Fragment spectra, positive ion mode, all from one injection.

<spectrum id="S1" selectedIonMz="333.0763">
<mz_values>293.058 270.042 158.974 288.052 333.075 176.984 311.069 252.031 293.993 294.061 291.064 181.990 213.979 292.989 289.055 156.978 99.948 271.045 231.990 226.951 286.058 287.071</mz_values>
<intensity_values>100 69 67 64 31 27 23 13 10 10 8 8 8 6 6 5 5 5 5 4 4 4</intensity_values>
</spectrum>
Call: Composition C20H13O5+; not identified further. This scan alone may not settle the call. Much of the strong signal is not assigned to this ion. Retention time: 5.1 min.

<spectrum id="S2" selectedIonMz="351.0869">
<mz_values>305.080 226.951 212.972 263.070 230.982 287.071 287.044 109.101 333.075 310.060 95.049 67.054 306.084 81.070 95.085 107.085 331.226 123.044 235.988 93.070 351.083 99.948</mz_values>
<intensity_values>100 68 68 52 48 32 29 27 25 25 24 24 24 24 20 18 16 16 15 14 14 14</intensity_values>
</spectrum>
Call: Ion C20H15O6+, likely [M+H]+ of C20H14O6; structure open. Retention time: 5.1 min.

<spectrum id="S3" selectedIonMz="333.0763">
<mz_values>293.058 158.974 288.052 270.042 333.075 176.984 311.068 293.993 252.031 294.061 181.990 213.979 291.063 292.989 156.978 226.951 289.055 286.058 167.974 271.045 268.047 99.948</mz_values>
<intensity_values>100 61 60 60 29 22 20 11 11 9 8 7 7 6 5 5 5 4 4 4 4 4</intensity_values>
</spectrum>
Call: Composition C20H13O5+; not identified further. This scan alone may not settle the call. Much of the strong signal is not assigned to this ion. Retention time: 5.1 min.

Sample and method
MS platform: Q Exactive
Material: altertoxin II
Method: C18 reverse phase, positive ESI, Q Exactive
Extract: ethyl acetate
Run type: standard
Project: Chemical and Genetic Fungal Diversity
Keywords: LCMS, ALTERNARIA
